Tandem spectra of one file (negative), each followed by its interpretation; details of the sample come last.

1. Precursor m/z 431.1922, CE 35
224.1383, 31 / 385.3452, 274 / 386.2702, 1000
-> Tentative composition C20H31O10-. A better scan would help confirm this. Some main peaks are unassigned, so the spectrum may be mixed. RT = 39.6 min

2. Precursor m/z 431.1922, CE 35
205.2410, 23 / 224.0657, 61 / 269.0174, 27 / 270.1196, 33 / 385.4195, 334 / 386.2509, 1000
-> Tentative composition C20H31O10-. A better scan would help confirm this. Some main peaks are unassigned, so the spectrum may be mixed. RT = 39.6 min

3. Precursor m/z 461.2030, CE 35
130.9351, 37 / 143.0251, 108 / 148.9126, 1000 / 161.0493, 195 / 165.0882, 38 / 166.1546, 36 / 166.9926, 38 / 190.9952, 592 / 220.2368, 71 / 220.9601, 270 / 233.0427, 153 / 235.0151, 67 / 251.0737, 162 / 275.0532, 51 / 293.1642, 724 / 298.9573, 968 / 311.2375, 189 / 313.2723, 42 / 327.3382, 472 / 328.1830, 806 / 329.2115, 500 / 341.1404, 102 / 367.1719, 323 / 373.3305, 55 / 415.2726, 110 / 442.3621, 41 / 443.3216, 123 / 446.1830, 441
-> Tentative composition C21H33O11-. A better scan would help confirm this. Some main peaks are unassigned, so the spectrum may be mixed. RT = 39.7 min

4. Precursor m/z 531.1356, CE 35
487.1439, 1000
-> Tentative composition C22H27O15-. Estimated probability 0.74. RT = 39.7 min.
Peak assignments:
m/z 487.1439 C21H27O13- (loss of CO2)

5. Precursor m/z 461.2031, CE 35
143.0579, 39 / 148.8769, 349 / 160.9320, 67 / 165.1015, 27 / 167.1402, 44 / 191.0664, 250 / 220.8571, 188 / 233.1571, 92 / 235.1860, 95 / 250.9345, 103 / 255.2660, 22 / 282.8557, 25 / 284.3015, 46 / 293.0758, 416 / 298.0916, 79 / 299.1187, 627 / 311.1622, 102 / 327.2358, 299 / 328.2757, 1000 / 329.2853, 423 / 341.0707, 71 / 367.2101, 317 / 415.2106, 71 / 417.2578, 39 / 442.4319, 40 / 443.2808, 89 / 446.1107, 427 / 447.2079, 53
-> Tentative composition C21H33O11-. A better scan would help confirm this. Some main peaks are unassigned, so the spectrum may be mixed. RT = 39.7 min

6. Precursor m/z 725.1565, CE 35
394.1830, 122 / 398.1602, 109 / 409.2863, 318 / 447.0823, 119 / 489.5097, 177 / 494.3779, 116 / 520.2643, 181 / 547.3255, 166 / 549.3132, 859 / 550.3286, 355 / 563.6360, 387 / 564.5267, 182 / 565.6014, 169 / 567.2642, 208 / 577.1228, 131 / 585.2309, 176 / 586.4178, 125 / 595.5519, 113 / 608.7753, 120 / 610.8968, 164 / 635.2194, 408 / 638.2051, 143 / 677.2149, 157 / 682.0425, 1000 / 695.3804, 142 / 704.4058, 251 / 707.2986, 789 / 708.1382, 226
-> Tentative composition C31H33O20-. A better scan would help confirm this. Some main peaks are unassigned, so the spectrum may be mixed. RT = 39.7 min

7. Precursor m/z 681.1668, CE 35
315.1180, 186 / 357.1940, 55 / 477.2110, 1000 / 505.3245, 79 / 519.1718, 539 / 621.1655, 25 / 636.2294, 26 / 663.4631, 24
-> Tentative composition C30H33O18-. A better scan would help confirm this. RT = 39.8 min

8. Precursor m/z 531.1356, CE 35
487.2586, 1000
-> Tentative composition C22H27O15-. A better scan would help confirm this. Some main peaks are unassigned, so the spectrum may be mixed. RT = 39.8 min

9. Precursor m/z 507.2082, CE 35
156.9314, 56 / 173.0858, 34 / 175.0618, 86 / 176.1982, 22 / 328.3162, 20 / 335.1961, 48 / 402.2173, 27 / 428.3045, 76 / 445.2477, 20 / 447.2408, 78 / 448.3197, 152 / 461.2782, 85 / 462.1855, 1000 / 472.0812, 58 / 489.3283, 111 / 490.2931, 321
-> Tentative composition C22H35O13-. This ion alone may not settle the call. Some main peaks are unassigned, so the spectrum may be mixed. RT = 39.8 min

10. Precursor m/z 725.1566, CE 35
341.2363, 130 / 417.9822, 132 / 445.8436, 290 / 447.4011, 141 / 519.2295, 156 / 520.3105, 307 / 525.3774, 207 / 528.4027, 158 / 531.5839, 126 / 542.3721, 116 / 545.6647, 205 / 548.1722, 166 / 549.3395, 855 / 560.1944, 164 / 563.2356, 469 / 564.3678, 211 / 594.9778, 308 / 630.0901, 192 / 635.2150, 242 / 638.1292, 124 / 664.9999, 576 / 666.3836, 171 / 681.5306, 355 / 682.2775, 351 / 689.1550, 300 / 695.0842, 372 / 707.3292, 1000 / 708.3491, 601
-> Tentative composition C31H33O20-. A better scan would help confirm this. Some main peaks are unassigned, so the spectrum may be mixed. RT = 39.8 min

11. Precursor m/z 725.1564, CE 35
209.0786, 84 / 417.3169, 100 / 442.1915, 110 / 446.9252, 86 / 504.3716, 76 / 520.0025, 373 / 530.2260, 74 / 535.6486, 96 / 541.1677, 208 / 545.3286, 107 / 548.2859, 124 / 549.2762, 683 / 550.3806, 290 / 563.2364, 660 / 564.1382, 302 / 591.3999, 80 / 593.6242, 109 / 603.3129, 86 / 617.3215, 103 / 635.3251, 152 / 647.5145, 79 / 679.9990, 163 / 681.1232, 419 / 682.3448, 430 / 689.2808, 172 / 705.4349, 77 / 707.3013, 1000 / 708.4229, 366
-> Tentative composition C31H33O20-. A better scan would help confirm this. Some main peaks are unassigned, so the spectrum may be mixed. RT = 39.8 min

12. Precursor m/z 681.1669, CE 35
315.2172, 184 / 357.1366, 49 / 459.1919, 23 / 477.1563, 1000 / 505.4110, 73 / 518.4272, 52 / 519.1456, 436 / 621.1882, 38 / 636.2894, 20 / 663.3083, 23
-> Tentative composition C30H33O18-. A better scan would help confirm this. Estimated probability 0.84. RT = 39.8 min.
Peak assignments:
m/z 477.1563 C27H25O8-

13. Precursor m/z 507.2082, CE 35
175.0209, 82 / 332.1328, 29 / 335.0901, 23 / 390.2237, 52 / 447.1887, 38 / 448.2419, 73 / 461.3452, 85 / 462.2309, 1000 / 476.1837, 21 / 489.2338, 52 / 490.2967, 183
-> Tentative composition C22H35O13-. This ion alone may not settle the call. Some main peaks are unassigned, so the spectrum may be mixed. RT = 39.8 min

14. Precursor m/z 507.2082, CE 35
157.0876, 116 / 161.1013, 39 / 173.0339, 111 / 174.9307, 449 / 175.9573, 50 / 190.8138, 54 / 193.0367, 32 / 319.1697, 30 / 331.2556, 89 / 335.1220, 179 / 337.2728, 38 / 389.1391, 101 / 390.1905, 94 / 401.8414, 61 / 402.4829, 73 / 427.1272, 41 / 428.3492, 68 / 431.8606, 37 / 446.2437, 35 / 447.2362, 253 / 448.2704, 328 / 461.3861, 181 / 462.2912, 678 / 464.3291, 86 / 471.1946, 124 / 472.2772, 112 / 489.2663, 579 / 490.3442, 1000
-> Tentative composition C22H35O13-. Some main peaks are unassigned, so the spectrum may be mixed. RT = 39.8 min

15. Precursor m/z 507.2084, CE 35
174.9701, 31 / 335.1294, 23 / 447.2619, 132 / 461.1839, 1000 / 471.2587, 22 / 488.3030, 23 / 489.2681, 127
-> Tentative composition C22H35O13-. This ion alone may not settle the call. Some main peaks are unassigned, so the spectrum may be mixed. RT = 39.9 min

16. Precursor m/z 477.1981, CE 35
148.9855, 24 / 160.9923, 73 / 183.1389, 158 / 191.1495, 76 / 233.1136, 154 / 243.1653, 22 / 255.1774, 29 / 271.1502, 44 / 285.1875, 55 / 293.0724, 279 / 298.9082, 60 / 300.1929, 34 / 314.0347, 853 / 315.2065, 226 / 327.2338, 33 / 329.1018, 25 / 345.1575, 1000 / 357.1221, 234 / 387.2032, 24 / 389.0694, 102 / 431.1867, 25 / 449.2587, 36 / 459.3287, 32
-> Tentative composition C21H33O12-. This ion alone may not settle the call. RT = 39.9 min

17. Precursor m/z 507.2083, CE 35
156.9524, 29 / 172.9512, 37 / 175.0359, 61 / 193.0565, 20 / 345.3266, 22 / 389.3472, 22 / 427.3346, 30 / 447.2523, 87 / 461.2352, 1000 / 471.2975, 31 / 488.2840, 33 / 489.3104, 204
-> Tentative composition C22H35O13-. This ion alone may not settle the call. Some main peaks are unassigned, so the spectrum may be mixed. RT = 39.9 min

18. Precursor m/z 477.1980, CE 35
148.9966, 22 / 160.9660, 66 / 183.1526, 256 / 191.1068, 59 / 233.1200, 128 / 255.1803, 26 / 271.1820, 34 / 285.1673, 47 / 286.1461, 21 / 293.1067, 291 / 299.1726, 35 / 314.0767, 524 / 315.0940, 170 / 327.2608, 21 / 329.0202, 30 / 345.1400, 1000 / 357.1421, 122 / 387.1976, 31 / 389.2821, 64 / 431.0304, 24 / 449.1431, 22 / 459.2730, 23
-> Tentative composition C21H33O12-. This ion alone may not settle the call. RT = 39.9 min

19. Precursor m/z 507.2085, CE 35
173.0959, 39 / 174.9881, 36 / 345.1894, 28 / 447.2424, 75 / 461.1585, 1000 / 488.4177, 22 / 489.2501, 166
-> Tentative composition C22H35O13-. This ion alone may not settle the call. Some main peaks are unassigned, so the spectrum may be mixed. RT = 40.0 min

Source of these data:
Listed for the study as a whole: Petroselinum crispum, blank sample
Mass spectrometer: LTQ-FT (Thermo Fisher Scientific)
This injection: treatment: greenhouse grown, 15N labeled; cultivar: Paramount; tissue: shoot; organism: Petroselinum crispum
Project: LC-MS analysis of parsley
